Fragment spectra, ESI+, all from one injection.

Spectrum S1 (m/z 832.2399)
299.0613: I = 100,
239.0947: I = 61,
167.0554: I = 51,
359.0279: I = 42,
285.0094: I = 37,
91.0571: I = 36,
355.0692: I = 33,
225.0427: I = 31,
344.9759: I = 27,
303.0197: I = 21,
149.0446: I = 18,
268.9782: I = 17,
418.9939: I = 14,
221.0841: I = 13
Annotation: Reads as siloxane background ion. Confidence 0.95. Elutes at 24.9 min.

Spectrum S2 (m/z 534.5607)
296.3308: I = 100 "C20H42N+",
297.3343: I = 25,
534.5602: I = 21 "precursor",
256.2633: I = 14 "C16H34NO+",
97.1009: I = 8 "C7H13+",
83.0853: I = 8 "C6H11+",
239.2367: I = 5 "C16H31O+",
85.1009: I = 5 "C6H13+",
71.0853: I = 5 "C5H11+",
69.0696: I = 4 "C5H9+",
95.0853: I = 4 "C7H11+"
Annotation: Ion C36H72NO+, likely [M+H]+ of C36H71NO; structure open. Confidence 0.89. Elutes at 23.7 min.
Structure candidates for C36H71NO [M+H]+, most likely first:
0.15 CCCCCCCCC=CCCCCCCCCCCNC(=O)CCCCCCCCCCCCCCC (in silico)
0.05 N-[(Z)-octadec-9-enyl]octadecanamide, CCCCCCCCC=CCCCCCCCCNC(=O)CCCCCCCCCCCCCCCCC
0.80 something else

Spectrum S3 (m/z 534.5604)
296.3307: I = 100 "C20H42N+",
297.3341: I = 45,
534.5598: I = 19 "precursor",
256.2632: I = 15 "C16H34NO+",
268.2994: I = 12 "C18H38N+",
97.1009: I = 11 "C7H13+",
83.0852: I = 10 "C6H11+",
71.0852: I = 7 "C5H11+",
85.1008: I = 6 "C6H13+",
95.0852: I = 6 "C7H11+",
239.2366: I = 6 "C16H31O+",
111.1165: I = 5 "C8H15+",
69.0696: I = 5 "C5H9+",
298.3381: I = 5
Annotation: Ion C36H72NO+, likely [M+H]+ of C36H71NO; structure open. Confidence 0.89. Elutes at 23.8 min.
Structure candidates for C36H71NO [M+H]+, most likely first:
0.15 CCCCCCCCC=CCCCCCCCCCCNC(=O)CCCCCCCCCCCCCCC (in silico)
0.05 N-[(Z)-octadec-9-enyl]octadecanamide, CCCCCCCCC=CCCCCCCCCNC(=O)CCCCCCCCCCCCCCCCC
0.80 something else

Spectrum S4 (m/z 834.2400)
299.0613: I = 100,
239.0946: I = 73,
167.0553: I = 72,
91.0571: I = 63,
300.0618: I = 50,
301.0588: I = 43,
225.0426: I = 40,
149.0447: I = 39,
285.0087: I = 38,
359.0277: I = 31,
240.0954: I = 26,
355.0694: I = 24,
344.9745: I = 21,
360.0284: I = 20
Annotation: Unknown. Elutes at 24.4 min.

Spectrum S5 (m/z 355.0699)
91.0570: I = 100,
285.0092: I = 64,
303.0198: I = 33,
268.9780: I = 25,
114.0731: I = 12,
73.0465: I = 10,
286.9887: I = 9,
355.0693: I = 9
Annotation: Reads as siloxane background ion. Confidence 0.95. Elutes at 25.1 min.

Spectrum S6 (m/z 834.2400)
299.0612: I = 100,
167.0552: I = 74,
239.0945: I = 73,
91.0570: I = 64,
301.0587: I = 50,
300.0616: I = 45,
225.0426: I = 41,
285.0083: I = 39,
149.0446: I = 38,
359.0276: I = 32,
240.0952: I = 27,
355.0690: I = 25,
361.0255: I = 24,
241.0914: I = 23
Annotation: Unknown. Elutes at 24.7 min.

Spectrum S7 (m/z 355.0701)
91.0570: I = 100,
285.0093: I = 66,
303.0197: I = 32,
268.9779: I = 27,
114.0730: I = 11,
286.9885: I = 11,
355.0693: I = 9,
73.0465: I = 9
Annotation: Reads as siloxane background ion. Confidence 0.95. Elutes at 25.2 min.

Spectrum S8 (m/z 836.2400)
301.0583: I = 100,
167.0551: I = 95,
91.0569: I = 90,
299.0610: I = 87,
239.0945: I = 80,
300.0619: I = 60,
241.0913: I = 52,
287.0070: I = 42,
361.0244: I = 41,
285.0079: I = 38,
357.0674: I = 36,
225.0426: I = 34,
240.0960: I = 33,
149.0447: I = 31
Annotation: No annotation. Elutes at 24.3 min.

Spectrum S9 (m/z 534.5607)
296.3309: I = 100 "C20H42N+",
297.3342: I = 45,
534.5601: I = 19 "precursor",
256.2633: I = 16 "C16H34NO+",
268.2996: I = 14 "C18H38N+",
97.1009: I = 11 "C7H13+",
83.0853: I = 9 "C6H11+",
71.0853: I = 8 "C5H11+",
85.1009: I = 7 "C6H13+",
239.2366: I = 7 "C16H31O+",
95.0853: I = 6 "C7H11+",
69.0696: I = 6 "C5H9+",
269.3031: I = 5,
257.2669: I = 5
Annotation: Ion C36H72NO+, likely [M+H]+ of C36H71NO; structure open. Confidence 0.89. Elutes at 23.8 min.
Structure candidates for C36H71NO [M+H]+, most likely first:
0.15 CCCCCCCCC=CCCCCCCCCCCNC(=O)CCCCCCCCCCCCCCC (in silico)
0.05 N-[(Z)-octadec-9-enyl]octadecanamide, CCCCCCCCC=CCCCCCCCCNC(=O)CCCCCCCCCCCCCCCCC
0.80 something else

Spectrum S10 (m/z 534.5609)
296.3310: I = 100 "C20H42N+",
268.2998: I = 58 "C18H38N+",
534.5605: I = 36 "precursor",
297.3344: I = 22,
256.2634: I = 13 "C16H34NO+",
97.1010: I = 12 "C7H13+",
269.3033: I = 12,
83.0853: I = 11 "C6H11+",
85.1009: I = 8 "C6H13+",
284.2946: I = 7 "C18H38NO+",
71.0853: I = 7 "C5H11+",
69.0697: I = 6 "C5H9+",
95.0853: I = 6 "C7H11+",
111.1167: I = 5 "C8H15+"
Annotation: Ion C36H72NO+, likely [M+H]+ of C36H71NO; structure open. Confidence 0.90. Elutes at 24.2 min.
Structure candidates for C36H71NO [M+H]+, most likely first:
0.15 CCCCCCCCC=CCCCCCCCCCCNC(=O)CCCCCCCCCCCCCCC (in silico)
0.05 N-[(Z)-octadec-9-enyl]octadecanamide, CCCCCCCCC=CCCCCCCCCNC(=O)CCCCCCCCCCCCCCCCC
0.80 something else

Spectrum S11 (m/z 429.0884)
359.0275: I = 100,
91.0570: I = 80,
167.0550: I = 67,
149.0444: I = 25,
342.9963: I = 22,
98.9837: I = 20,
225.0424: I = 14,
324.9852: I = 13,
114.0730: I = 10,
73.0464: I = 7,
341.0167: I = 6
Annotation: Reads as siloxane background ion. Confidence 0.95. Elutes at 25.2 min.

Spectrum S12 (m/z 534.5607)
296.3308: I = 100 "C20H42N+",
297.3343: I = 26,
534.5604: I = 21 "precursor",
256.2633: I = 13 "C16H34NO+",
83.0853: I = 8 "C6H11+",
97.1009: I = 8 "C7H13+",
71.0853: I = 6 "C5H11+",
239.2368: I = 5 "C16H31O+",
85.1009: I = 5 "C6H13+",
69.0697: I = 5 "C5H9+",
95.0853: I = 4 "C7H11+"
Annotation: Ion C36H72NO+, likely [M+H]+ of C36H71NO; structure open. Confidence 0.89. Elutes at 23.7 min.
Structure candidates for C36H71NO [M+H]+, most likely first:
0.15 CCCCCCCCC=CCCCCCCCCCCNC(=O)CCCCCCCCCCCCCCC (in silico)
0.05 N-[(Z)-octadec-9-enyl]octadecanamide, CCCCCCCCC=CCCCCCCCCNC(=O)CCCCCCCCCCCCCCCCC
0.80 something else

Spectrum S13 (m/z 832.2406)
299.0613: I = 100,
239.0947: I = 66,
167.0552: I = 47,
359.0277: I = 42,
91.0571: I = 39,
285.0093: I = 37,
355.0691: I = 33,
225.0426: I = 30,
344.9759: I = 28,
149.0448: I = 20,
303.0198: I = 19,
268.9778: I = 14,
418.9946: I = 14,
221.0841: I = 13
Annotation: Reads as siloxane background ion. Confidence 0.95. Elutes at 25.0 min.

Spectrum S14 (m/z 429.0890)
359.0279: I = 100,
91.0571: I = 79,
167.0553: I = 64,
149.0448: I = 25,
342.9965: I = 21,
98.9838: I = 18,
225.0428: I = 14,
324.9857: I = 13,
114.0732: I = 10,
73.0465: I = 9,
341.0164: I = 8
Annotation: Reads as siloxane background ion. Confidence 0.95. Elutes at 25.3 min.

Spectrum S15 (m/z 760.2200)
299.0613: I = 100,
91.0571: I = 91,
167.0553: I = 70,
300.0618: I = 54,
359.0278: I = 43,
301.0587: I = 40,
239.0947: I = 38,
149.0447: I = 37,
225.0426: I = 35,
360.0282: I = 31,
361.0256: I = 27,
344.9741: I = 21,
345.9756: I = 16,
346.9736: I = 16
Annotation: Reads as siloxane background ion. Confidence 0.95. Elutes at 23.5 min.

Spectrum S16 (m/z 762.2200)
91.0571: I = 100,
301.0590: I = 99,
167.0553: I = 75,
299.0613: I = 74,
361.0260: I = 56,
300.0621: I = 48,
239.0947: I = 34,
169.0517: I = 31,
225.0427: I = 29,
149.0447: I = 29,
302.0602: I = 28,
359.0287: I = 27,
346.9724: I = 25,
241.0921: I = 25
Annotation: Unknown. Elutes at 23.5 min.

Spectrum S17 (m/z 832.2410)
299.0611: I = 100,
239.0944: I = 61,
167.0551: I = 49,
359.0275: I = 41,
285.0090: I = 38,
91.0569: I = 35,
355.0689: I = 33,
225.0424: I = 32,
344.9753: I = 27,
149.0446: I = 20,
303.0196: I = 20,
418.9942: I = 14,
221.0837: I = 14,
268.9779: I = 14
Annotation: Reads as siloxane background ion. Confidence 0.95. Elutes at 25.0 min.

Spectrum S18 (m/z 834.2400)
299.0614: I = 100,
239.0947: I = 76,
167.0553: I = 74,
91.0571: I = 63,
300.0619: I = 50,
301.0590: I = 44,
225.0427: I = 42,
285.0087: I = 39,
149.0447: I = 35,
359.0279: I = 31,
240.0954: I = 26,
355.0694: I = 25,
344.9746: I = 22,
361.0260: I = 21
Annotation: No confident match or formula. Elutes at 24.6 min.

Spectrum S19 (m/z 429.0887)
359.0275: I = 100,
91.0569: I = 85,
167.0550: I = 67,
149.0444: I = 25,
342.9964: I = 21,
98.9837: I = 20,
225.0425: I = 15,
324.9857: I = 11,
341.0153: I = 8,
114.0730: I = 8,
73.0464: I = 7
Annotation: Reads as siloxane background ion. Confidence 0.95. Elutes at 25.2 min.

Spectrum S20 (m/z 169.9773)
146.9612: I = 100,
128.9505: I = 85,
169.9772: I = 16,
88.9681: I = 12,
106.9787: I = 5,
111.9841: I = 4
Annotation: Reads as inorganic or metal-containing ion. Confidence 0.80. Elutes at 25.0 min.

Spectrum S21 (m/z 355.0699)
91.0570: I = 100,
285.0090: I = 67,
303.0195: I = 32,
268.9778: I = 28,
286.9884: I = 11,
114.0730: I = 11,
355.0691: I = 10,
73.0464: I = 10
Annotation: Reads as siloxane background ion. Confidence 0.95. Elutes at 25.2 min.

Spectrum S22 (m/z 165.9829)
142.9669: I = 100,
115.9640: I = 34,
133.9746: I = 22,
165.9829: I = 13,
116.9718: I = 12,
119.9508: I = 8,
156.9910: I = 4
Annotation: Reads as inorganic or metal-containing ion. Confidence 0.80. Elutes at 24.9 min.

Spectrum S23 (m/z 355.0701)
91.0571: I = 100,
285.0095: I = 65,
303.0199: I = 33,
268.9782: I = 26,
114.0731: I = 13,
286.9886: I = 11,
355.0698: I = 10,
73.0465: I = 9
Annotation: Reads as siloxane background ion. Confidence 0.95. Elutes at 25.1 min.

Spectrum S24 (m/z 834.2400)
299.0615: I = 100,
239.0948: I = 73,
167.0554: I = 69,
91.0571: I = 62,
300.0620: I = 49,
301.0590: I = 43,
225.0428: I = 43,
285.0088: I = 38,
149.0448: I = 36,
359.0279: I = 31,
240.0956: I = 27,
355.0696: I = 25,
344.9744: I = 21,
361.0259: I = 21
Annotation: Unknown. Elutes at 24.3 min.

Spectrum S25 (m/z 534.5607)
296.3306: I = 100 "C20H42N+",
268.2994: I = 51 "C18H38N+",
534.5599: I = 28 "precursor",
297.3340: I = 28,
97.1008: I = 14 "C7H13+",
256.2631: I = 14 "C16H34NO+",
269.3028: I = 13,
83.0852: I = 12 "C6H11+",
71.0852: I = 9 "C5H11+",
85.1008: I = 8 "C6H13+",
69.0696: I = 7 "C5H9+",
95.0852: I = 7 "C7H11+",
111.1165: I = 6 "C8H15+",
284.2943: I = 6 "C18H38NO+"
Annotation: Ion C36H72NO+, likely [M+H]+ of C36H71NO; structure open. Confidence 0.89. Elutes at 24.0 min.
Structure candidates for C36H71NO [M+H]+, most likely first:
0.15 CCCCCCCCC=CCCCCCCCCCCNC(=O)CCCCCCCCCCCCCCC (in silico)
0.05 N-[(Z)-octadec-9-enyl]octadecanamide, CCCCCCCCC=CCCCCCCCCNC(=O)CCCCCCCCCCCCCCCCC
0.80 something else

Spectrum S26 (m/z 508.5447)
508.5443: I = 100 "precursor",
256.2632: I = 10 "C16H34NO+",
257.2667: I = 2,
270.3154: I = 1 "C18H40N+",
340.3569: I = 1 "C22H46NO+ (C12H24 lost)"
Annotation: [M+H]+ of C34H69NO; a weak lead is N-octadecylhexadecanamide, CCCCCCCCCCCCCCCCCCNC(=O)CCCCCCCCCCCCCCC or something close to it. Confidence 0.52. Elutes at 23.6 min.
Structure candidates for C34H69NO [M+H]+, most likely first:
0.52 N-octadecylhexadecanamide, CCCCCCCCCCCCCCCCCCNC(=O)CCCCCCCCCCCCCCC
0.48 something else

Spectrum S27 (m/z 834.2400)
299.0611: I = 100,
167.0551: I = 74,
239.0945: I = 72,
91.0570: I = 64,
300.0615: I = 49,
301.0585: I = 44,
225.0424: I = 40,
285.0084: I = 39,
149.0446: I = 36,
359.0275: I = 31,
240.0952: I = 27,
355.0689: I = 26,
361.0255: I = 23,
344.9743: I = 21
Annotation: Not annotated. Elutes at 24.7 min.

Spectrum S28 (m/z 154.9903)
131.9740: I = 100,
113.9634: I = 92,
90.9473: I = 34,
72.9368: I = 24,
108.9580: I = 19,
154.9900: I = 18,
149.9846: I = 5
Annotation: Reads as inorganic or metal-containing ion. Confidence 0.80. Elutes at 25.0 min.

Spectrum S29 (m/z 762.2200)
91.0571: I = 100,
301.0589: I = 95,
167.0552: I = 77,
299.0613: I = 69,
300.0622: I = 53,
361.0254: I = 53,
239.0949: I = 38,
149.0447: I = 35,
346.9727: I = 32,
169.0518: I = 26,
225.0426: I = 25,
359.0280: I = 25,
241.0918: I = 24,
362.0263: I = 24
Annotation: Unknown. Elutes at 23.5 min.

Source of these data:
Acquired on: LTQ Orbitrap Elite
Run details: run type: blank
Study: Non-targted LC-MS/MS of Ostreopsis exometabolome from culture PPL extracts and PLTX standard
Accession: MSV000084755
